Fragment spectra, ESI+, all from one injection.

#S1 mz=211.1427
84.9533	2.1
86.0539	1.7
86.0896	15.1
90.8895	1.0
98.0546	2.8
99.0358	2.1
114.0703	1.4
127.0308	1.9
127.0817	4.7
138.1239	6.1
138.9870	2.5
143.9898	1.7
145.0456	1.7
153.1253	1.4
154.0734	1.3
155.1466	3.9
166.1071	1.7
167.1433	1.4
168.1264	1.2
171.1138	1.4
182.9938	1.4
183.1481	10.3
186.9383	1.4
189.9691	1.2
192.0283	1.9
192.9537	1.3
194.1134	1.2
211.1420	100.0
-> Ion formula C11H19N2O2+; adduct and structure open. This scan alone may not settle the call. tR 1.6 min.

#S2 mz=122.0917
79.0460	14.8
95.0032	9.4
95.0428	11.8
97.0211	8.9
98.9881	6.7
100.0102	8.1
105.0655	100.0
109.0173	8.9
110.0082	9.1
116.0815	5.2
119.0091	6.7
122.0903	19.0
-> Formula candidates: C3H12N3O2+ (25% of fragment height). Top candidate: [M+H]+ of C3H11N3O2. Precursor loses NH3 to 105.0655. tR 1.7 min.

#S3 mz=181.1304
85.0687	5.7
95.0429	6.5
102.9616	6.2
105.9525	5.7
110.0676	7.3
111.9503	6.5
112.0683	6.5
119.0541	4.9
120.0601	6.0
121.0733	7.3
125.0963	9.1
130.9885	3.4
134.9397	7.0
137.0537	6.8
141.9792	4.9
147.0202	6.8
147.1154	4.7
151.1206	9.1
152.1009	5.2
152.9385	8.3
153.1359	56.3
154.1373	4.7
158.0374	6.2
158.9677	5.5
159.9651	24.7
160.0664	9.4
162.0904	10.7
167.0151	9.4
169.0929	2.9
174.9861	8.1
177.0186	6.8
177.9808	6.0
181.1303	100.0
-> Precursor loses CO to 153.1359, CH2O to 151.1206. tR 1.8 min.

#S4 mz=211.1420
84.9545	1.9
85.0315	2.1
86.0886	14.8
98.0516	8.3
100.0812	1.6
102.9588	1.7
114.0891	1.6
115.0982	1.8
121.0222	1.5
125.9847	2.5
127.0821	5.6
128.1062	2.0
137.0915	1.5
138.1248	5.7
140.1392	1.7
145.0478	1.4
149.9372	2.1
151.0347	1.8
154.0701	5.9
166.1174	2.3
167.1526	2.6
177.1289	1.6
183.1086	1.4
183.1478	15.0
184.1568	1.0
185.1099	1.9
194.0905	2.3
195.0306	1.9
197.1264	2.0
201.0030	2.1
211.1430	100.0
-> Precursor loses CO to 183.1478, CO2 to 167.1526. tR 1.9 min.

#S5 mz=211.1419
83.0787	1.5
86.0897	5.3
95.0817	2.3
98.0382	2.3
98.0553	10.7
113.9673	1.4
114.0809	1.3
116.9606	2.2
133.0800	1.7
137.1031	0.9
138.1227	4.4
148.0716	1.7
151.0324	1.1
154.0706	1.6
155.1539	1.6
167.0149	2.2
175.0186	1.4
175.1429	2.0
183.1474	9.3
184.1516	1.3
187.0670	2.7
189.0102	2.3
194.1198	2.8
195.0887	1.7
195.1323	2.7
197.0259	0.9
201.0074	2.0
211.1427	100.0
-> Precursor loses CO to 183.1474. tR 2.1 min.

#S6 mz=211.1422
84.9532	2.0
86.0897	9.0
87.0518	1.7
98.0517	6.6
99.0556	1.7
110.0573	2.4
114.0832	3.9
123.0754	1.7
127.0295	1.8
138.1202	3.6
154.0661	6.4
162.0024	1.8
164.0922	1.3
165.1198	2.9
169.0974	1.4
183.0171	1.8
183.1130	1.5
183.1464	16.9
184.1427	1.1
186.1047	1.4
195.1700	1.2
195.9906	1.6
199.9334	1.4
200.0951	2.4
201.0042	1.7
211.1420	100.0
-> Ion formula C11H19N2O2+; adduct and structure open. This scan alone may not settle the call. tR 2.1 min.

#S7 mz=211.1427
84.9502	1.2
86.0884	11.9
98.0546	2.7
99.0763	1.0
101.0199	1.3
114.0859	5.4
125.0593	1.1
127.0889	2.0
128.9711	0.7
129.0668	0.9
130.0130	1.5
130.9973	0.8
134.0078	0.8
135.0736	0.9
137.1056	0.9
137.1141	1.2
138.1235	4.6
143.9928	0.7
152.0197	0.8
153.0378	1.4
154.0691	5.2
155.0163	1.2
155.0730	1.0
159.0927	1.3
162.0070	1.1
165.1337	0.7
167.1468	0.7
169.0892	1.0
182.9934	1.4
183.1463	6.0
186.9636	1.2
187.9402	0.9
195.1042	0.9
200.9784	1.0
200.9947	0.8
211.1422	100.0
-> Ion formula probably C11H19N2O2+. This scan alone may not settle the call. tR 2.1 min.

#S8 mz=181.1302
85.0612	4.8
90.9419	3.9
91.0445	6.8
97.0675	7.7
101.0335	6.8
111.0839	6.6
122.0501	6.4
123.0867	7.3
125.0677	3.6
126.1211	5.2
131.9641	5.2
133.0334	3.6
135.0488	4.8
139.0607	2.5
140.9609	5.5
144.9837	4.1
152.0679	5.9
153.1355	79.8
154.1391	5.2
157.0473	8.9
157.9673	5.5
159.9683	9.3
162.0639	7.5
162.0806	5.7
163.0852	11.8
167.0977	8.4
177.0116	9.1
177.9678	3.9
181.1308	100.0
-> Precursor loses CO to 153.1355. tR 2.2 min.

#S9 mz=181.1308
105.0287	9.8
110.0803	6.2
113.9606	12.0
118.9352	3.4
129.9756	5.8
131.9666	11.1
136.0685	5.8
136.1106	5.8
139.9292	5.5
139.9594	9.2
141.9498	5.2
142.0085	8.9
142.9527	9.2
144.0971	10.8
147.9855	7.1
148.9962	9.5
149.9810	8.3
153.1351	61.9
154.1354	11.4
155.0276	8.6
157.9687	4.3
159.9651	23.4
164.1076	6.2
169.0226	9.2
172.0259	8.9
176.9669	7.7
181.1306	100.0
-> Precursor loses CO to 153.1351. tR 2.3 min.

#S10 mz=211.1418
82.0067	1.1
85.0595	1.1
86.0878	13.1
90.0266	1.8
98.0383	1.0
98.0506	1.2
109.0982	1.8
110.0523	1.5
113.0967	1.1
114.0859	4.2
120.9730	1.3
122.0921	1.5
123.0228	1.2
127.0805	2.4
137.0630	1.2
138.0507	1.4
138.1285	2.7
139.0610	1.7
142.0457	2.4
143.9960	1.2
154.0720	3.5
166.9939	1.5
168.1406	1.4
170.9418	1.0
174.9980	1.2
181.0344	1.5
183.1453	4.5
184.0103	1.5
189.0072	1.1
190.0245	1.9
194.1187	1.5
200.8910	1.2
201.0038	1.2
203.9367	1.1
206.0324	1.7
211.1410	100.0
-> Precursor loses CO to 183.1453. tR 2.4 min.

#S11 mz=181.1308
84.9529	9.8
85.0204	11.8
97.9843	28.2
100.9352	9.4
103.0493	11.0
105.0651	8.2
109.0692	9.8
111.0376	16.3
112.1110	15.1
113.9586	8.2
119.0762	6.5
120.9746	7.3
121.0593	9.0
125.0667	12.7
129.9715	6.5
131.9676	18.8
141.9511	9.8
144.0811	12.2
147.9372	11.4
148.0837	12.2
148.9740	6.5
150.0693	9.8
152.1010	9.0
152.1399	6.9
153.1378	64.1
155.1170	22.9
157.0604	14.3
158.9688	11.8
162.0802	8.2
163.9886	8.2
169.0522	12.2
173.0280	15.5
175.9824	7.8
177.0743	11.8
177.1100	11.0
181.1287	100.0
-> Precursor loses C4H8 to 125.0667. tR 2.4 min.

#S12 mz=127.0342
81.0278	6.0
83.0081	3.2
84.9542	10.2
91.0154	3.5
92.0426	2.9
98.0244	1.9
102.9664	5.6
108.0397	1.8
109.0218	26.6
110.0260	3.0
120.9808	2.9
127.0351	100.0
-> Precursor loses CH2O2 to 81.0278. tR 2.4 min.

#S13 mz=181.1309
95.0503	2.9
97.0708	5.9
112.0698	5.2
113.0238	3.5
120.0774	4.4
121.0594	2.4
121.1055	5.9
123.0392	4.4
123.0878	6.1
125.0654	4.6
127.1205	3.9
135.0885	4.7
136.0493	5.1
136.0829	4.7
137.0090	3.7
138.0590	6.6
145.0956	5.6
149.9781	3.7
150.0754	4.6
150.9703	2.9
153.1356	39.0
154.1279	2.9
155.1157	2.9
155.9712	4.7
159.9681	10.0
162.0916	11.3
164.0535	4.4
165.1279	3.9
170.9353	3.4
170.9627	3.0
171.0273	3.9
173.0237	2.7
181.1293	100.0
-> Precursor loses CO to 153.1356, C2H6O to 135.0885. tR 2.5 min.

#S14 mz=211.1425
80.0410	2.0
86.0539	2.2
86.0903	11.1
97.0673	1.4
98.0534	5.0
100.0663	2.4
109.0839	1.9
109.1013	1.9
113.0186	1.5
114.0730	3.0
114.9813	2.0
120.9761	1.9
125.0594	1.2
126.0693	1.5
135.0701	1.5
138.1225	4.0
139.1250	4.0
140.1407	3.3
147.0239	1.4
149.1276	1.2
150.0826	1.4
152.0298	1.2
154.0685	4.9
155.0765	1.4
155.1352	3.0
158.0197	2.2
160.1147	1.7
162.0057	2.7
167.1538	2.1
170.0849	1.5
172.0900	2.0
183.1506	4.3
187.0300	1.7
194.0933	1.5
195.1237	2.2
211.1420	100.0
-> Ion formula probably C11H19N2O2+. This scan alone may not settle the call. tR 2.5 min.

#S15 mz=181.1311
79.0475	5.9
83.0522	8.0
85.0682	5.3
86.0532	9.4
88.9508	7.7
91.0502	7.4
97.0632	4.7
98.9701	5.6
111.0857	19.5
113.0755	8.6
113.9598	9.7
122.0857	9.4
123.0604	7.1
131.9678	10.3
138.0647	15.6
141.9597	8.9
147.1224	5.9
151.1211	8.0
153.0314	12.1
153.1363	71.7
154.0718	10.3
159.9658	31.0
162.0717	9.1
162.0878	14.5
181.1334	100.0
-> Precursor loses CO to 153.1363, CH2O to 151.1211. tR 2.5 min.

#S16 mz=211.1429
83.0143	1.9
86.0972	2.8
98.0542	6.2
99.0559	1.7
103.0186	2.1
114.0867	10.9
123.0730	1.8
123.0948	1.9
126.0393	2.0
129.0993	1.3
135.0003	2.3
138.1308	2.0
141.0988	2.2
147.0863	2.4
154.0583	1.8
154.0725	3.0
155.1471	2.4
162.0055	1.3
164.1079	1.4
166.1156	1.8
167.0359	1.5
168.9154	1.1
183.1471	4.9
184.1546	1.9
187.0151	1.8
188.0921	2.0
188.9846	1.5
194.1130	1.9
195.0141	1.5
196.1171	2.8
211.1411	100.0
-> Precursor loses CO to 183.1471. tR 2.5 min.

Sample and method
Instrument: maXis
Method: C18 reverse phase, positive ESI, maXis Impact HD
Run type: blank
Study: HMP cultures full set
Keywords: bacteria, cultures, gut
MassIVE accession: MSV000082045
